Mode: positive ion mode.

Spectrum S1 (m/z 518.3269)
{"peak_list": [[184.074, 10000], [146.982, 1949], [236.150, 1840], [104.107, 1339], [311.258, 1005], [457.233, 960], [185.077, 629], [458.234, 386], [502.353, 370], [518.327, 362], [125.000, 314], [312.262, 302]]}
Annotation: Likely the lipid LPC 18:3 (C26H48NO7P, [M+H]+). It comes off at 1415 s.
Peaks:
- 518.327: C26H49NO7P+ precursor
- 311.258: C19H35O3+
- 184.074: C5H15NO4P+
- 104.107: C5H14NO+

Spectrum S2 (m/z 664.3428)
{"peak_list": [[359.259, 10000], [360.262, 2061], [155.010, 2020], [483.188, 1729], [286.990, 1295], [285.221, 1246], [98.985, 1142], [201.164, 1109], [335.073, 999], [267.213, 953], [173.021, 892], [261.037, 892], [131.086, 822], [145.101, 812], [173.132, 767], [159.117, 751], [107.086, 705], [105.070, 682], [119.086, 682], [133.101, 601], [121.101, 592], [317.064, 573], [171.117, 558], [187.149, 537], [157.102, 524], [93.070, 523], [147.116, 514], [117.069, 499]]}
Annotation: By mass alone: 173.132 C13H17+, 171.117 C13H15+, 159.117 C12H15+, 157.102 C12H13+, 145.101 C11H13+, 133.101 C10H13+, 131.086 C10H11+, 121.101 C9H13+, 119.086 C9H11+, 107.086 C8H11+, 105.070 C8H9+, 93.070 C7H9+. No confident formula. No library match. It comes off at 1823 s.

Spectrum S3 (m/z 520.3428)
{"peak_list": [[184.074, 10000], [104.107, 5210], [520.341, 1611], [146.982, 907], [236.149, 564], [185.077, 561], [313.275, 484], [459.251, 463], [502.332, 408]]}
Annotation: Tentatively the lipid LPC 18:2 (C26H50NO7P, [M+H]+). It comes off at 1465 s.
Peaks:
- 520.341: C26H51NO7P+ precursor
- 502.332: C26H49NO6P+
- 313.275: C19H37O3+
- 184.074: C5H15NO4P+
- 104.107: C5H14NO+

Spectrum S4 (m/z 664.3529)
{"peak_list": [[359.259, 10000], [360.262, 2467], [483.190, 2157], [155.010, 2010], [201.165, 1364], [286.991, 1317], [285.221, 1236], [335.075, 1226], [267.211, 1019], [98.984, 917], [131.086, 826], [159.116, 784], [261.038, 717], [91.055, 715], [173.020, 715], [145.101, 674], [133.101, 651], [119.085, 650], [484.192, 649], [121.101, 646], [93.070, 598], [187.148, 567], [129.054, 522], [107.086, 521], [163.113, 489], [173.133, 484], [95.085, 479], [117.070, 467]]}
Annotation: By mass alone: 159.116 C12H15+, 145.101 C11H13+, 133.101 C10H13+, 131.086 C10H11+, 121.101 C9H13+, 107.086 C8H11+, 93.070 C7H9+, 91.055 C7H7+. No confident formula. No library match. It comes off at 1814 s.

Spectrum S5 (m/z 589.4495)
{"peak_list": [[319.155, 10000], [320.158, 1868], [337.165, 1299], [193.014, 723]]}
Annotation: C36H61O6+; most likely C36H60O6 as [M+H]+. No structure assigned. It comes off at 1867 s.
Peaks:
- 337.165: C18H25O6+
- 319.155: C18H23O5+
- 193.014: C9H5O5+
Candidates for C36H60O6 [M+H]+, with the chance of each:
- trinonyl benzene-1,2,4-tricarboxylate, CCCCCCCCCOC(=O)c1ccc(C(=O)OCCCCCCCCC)c(C(=O)OCCCCCCCCC)c1: 0.22
- tris(7-methyloctyl) benzene-1,2,4-tricarboxylate, CC(C)CCCCCCOC(=O)c1ccc(C(=O)OCCCCCCC(C)C)c(C(=O)OCCCCCCC(C)C)c1: 0.17
- trinonyl benzene-1,2,3-tricarboxylate, CCCCCCCCCOC(=O)c1cccc(C(=O)OCCCCCCCCC)c1C(=O)OCCCCCCCCC: 0.03
- other: 0.58

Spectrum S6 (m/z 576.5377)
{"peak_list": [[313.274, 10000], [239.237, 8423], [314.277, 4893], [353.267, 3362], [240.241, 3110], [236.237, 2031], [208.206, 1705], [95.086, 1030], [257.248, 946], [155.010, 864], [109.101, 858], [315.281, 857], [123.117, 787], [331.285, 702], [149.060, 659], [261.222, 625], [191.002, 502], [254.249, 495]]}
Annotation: Tentatively the lipid Cer 37:3;O2 (C37H69NO3, [M+H]+). It comes off at 1826 s.
Peaks:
- 313.274: C19H37O3+
- 261.222: C18H29O+
- 257.248: C16H33O2+
- 254.249: C16H32NO+
- 239.237: C16H31O+
- 236.237: C16H30N+
- 208.206: C14H26N+
- 149.060: C9H9O2+
- 123.117: C9H15+
- 109.101: C8H13+
- 95.086: C7H11+

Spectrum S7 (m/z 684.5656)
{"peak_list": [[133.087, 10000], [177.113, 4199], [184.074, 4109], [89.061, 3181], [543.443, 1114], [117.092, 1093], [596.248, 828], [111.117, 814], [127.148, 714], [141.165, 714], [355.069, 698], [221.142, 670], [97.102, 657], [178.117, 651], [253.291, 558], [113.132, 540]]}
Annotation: By mass alone: 141.165 C10H21+, 133.087 C6H13O3+, 127.148 C9H19+, 117.092 C6H13O2+, 113.132 C8H17+, 111.117 C8H15+. No confident formula. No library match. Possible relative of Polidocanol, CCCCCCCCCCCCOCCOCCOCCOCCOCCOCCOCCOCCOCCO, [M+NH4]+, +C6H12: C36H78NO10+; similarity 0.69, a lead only. It comes off at 1626 s.

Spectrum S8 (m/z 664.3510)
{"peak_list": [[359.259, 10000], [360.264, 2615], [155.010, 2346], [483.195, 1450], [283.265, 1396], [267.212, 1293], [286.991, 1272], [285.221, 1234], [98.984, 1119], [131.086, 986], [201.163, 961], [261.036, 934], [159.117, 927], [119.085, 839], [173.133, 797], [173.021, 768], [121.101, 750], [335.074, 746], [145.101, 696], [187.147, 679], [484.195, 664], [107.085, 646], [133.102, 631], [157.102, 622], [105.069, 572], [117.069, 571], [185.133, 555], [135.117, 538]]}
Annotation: By mass alone: 173.133 C13H17+, 159.117 C12H15+, 157.102 C12H13+, 145.101 C11H13+, 135.117 C10H15+, 133.102 C10H13+, 131.086 C10H11+, 121.101 C9H13+, 119.085 C9H11+, 107.085 C8H11+, 105.069 C8H9+. No confident formula. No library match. It comes off at 1796 s.

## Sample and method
Source given for the study: freshwater phytoplankton environmental sample
Instrument: impact
Study design: Phytoplankton and cyanopeptide profiles were studied in three hypertrophic fishponds sampled monthly from April to September. Plankton-net biomass extracts were analysed by LC-MS/MS and GNPS molecular networking.
Sample: method: C18 reversed-phase, ESI positive, Bruker Impact HD QTOF; material: plankton net biomass from pond surface water; setting: eutrophic fishpond; extract: 75% methanol in water
Study: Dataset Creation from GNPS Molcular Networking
